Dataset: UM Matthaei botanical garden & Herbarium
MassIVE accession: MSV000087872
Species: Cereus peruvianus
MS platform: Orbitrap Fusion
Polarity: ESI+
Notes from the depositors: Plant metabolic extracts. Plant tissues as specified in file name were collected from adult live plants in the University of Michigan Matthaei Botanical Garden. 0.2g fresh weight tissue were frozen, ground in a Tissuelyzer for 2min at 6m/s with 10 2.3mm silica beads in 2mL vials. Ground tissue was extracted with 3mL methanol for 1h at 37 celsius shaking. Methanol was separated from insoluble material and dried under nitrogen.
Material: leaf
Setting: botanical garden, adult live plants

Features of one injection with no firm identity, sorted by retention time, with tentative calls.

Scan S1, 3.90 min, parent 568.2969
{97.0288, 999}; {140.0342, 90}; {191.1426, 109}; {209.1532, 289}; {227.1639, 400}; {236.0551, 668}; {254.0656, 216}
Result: Tentative composition C25H46NO13+.
Peaks: 254.0656 C11H12NO6+; 236.0551 C11H10NO5+; 227.1639 C13H23O3+; 209.1532 C13H21O2+; 191.1426 C13H19O+; 97.0288 C5H5O2+

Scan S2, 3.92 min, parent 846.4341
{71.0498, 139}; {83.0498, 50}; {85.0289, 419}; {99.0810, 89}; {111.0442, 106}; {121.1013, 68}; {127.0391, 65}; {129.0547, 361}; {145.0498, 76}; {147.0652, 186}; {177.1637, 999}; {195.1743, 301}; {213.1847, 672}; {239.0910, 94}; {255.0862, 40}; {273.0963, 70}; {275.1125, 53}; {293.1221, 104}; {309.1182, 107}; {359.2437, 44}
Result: Low-mass fragments fit 129.0547 C6H9O3+, 127.0391 C6H7O3+, 121.1013 C9H13+, 111.0442 C6H7O2+, 99.0810 C6H11O+, 85.0289 C4H5O2+, 83.0498 C5H7O+, 71.0498 C4H7O+.

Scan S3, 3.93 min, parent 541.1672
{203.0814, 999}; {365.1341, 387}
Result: Tentative composition C23H29N2O13+. This ion alone may not settle the call.
Peaks: 365.1341 C17H21N2O7+; 203.0814 C11H11N2O2+

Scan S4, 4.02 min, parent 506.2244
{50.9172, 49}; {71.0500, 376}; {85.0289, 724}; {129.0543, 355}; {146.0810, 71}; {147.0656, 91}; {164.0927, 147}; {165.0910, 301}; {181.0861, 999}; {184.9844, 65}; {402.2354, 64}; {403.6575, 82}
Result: Tentatively C=CCc1cc(OC)c(O)c(OC2OC(COC3OC(C)C(O)C(O)C3O)C(O)C(O)C2O)c1 or a related isomer (C22H32O12, [M+NH4]+).
Candidates for C22H32O12 [M+NH4]+, with the chance of each: 0.16 C=CCc1cc(OC)c(O)c(OC2OC(COC3OC(C)C(O)C(O)C3O)C(O)C(O)C2O)c1; 0.03 COc1cc(C=CCO)ccc1OC1OC(COC2OC(C)C(O)C(O)C2O)C(O)C(O)C1O; 0.81 other
Peaks: 181.0861 C10H13O3+; 165.0910 C10H13O2+; 164.0927 C6H14NO4+; 147.0656 C6H11O4+; 129.0543 C6H9O3+; 85.0289 C4H5O2+; 71.0500 C4H7O+

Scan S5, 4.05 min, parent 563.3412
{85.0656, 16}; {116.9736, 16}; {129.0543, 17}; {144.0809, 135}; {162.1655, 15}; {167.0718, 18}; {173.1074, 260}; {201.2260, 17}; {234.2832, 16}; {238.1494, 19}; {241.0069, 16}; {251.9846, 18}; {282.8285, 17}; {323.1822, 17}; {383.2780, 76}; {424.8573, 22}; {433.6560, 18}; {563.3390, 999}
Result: Precursor loses C6H12O6 to 383.2780. Low-mass fragments fit 173.1074 C11H13N2+, 144.0809 C10H10N+, 85.0656 C5H9O+.

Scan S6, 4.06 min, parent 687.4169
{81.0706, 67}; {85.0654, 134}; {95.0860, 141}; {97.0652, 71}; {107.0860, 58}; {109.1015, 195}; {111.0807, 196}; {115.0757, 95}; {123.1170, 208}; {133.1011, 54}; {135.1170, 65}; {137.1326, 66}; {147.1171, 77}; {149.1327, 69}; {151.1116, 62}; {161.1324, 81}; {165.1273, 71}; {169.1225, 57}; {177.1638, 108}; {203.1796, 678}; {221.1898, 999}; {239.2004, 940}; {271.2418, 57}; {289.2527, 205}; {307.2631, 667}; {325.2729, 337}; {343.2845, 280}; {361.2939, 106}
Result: Candidate ion formulas, none certain: C32H63O15+ 0.52; C43H60O5P+ 0.11. If right, neutral C32H62O15, [M+H]+. If C32H63O15+: fragment formulas: 361.2939 C20H41O5+, 343.2845 C20H39O4+, 325.2729 C20H37O3+, 307.2631 C20H35O2+, 289.2527 C20H33O+, 271.2418 C20H31+, 239.2004 C15H27O2+, 221.1898 C15H25O+, 203.1796 C15H23+, 177.1638 C13H21+, 169.1225 C10H17O2+, 165.1273 C11H17O+, 161.1324 C12H17+, 151.1116 C10H15O+, 149.1327 C11H17+, 147.1171 C11H15+, 137.1326 C10H17+, 135.1170 C10H15+, 133.1011 C10H13+, 123.1170 C9H15+, 115.0757 C6H11O2+, 111.0807 C7H11O+, 109.1015 C8H13+, 107.0860 C8H11+, 97.0652 C6H9O+, 95.0860 C7H11+, 85.0654 C5H9O+, 81.0706 C6H9+.

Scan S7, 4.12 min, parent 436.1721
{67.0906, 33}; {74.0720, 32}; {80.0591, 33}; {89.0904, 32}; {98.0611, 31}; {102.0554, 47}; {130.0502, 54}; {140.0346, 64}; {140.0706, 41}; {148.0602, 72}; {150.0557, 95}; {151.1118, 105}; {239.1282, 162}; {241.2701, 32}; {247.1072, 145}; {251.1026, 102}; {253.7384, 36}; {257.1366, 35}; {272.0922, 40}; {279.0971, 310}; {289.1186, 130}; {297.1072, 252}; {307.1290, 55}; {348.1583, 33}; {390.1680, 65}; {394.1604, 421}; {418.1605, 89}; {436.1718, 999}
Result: Tentative composition C23H27NNaO6+. This ion alone may not settle the call.

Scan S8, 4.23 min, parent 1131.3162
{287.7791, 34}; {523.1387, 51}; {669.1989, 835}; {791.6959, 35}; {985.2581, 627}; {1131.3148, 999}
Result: Ion C50H60NaO28+, likely [M+Na]+ of C50H60O28; structure open. Likely class: Flavonoids. This ion alone may not settle the call.
Peaks: 1131.3148 C50H60NaO28+ precursor; 985.2581 C44H50NaO24+

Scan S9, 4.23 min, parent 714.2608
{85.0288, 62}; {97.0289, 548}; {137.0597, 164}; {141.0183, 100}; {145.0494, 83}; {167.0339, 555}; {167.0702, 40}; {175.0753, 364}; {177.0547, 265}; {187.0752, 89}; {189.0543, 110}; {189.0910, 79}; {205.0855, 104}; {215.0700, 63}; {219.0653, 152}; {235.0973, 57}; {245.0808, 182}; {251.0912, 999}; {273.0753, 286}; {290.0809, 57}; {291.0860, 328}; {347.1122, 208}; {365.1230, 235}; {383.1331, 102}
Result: Tentative composition C32H44NO17+.
Peaks: 383.1331 C18H23O9+; 365.1230 C18H21O8+; 347.1122 C18H19O7+; 291.0860 C15H15O6+; 290.0809 C18H12NO3+; 273.0753 C15H13O5+; 251.0912 C13H15O5+; 245.0808 C14H13O4+; 235.0973 C13H15O4+; 219.0653 C12H11O4+; 215.0700 C13H11O3+; 205.0855 C12H13O3+; 189.0910 C12H13O2+; 189.0543 C11H9O3+; 187.0752 C12H11O2+; 177.0547 C10H9O3+; 175.0753 C11H11O2+; 167.0702 C9H11O3+; 167.0339 C8H7O4+; 145.0494 C6H9O4+; 141.0183 C6H5O4+; 137.0597 C8H9O2+; 97.0289 C5H5O2+; 85.0288 C4H5O2+

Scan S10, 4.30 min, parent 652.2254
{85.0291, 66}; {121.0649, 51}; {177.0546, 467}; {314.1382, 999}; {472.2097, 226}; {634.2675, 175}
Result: Tentative composition C30H38NO15+.
Peaks: 472.2097 C26H32O8+•; 314.1382 C18H20NO4+; 177.0546 C10H9O3+; 121.0649 C8H9O+; 85.0291 C4H5O2+

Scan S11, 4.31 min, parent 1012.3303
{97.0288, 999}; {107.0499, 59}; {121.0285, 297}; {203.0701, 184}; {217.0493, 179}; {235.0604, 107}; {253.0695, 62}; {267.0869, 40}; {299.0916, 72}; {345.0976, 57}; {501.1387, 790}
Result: Low-mass fragments fit 107.0499 C7H7O+, 97.0288 C5H5O2+.

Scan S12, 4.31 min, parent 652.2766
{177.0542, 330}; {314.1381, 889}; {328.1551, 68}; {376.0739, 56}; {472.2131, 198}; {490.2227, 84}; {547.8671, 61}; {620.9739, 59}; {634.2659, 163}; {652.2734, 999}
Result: Candidate ion formulas, none certain: C35H42NO11+ 0.64. If C35H42NO11+: fragment formulas: 634.2659 C35H40NO10+, 490.2227 C29H32NO6+, 472.2131 C29H30NO5+, 328.1551 C19H22NO4+, 314.1381 C18H20NO4+, 177.0542 C10H9O3+. Precursor loses H2O to 634.2659, C6H12O6 to 472.2131.

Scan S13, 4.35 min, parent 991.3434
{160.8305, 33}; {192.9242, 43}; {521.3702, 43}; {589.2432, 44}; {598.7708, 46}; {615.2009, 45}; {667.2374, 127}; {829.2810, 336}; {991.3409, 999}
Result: Tentative composition C45H60NaO23+. A better scan would help confirm this.
Peaks: 991.3409 C45H60NaO23+ precursor; 829.2810 C37H49O21+; 667.2374 C33H40NaO13+; 615.2009 C20H39O21+

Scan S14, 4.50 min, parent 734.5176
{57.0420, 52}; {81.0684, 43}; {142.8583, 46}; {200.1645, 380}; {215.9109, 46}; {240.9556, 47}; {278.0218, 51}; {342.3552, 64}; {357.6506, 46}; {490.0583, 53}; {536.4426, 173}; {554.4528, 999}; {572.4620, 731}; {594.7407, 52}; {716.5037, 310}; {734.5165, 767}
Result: Tentatively the lipid HexCer 34:3;O3 (C40H73NO9, [M+Na]+).
Peaks: 734.5165 C40H73NNaO9+ precursor; 536.4426 C34H59NNaO2+; 200.1645 C11H22NO2+

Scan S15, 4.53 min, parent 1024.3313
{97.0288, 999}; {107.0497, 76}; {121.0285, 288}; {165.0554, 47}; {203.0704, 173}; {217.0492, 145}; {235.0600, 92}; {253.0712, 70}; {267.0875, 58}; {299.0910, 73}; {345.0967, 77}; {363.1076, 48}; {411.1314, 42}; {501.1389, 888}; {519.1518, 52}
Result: Tentative composition C46H58NO25+. This ion alone may not settle the call.
Peaks: 519.1518 C25H27O12+; 501.1389 C25H25O11+; 363.1076 C18H19O8+; 345.0967 C18H17O7+; 299.0910 C17H15O5+; 267.0875 C13H15O6+; 253.0712 C12H13O6+; 235.0600 C12H11O5+; 217.0492 C12H9O4+; 203.0704 C12H11O3+; 165.0554 C9H9O3+; 121.0285 C7H5O2+; 107.0497 C7H7O+; 97.0288 C5H5O2+

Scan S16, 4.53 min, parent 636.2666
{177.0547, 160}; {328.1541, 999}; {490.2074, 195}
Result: Candidate ion formulas, none certain: C31H42NO13+ 0.43. Precursor loses C6H10O4 to 490.2074.

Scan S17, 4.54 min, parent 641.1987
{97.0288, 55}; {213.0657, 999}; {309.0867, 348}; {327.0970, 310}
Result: Tentative composition C29H35O16+. The selected precursor is its M+2 isotope peak.

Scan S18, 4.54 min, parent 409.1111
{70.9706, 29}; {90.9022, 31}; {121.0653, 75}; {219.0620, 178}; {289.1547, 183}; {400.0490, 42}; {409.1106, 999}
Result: Tentative composition C17H22NaO10+. A better scan would help confirm this.

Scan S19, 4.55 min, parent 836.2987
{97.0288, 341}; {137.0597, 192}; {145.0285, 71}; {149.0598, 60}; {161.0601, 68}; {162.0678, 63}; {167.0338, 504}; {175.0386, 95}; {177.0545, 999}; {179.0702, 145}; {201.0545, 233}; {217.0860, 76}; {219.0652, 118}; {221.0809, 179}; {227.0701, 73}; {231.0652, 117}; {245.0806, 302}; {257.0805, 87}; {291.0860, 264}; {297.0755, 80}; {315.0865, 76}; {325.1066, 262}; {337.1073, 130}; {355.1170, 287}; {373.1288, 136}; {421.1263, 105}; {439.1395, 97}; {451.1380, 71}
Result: Ion C39H50NO19+, likely [M+NH4]+ of C39H46O19; structure open.
Peaks: 451.1380 C25H23O8+; 439.1395 C24H23O8+; 373.1288 C20H21O7+; 355.1170 C20H19O6+; 337.1073 C20H17O5+; 325.1066 C19H17O5+; 315.0865 C17H15O6+; 297.0755 C17H13O5+; 291.0860 C15H15O6+; 257.0805 C15H13O4+; 245.0806 C14H13O4+; 231.0652 C13H11O4+; 227.0701 C14H11O3+; 221.0809 C12H13O4+; 219.0652 C12H11O4+; 217.0860 C13H13O3+; 201.0545 C12H9O3+; 179.0702 C10H11O3+; 177.0545 C10H9O3+; 175.0386 C10H7O3+; 167.0338 C8H7O4+; 161.0601 C10H9O2+; 149.0598 C9H9O2+; 145.0285 C9H5O2+; 137.0597 C8H9O2+; 97.0288 C5H5O2+
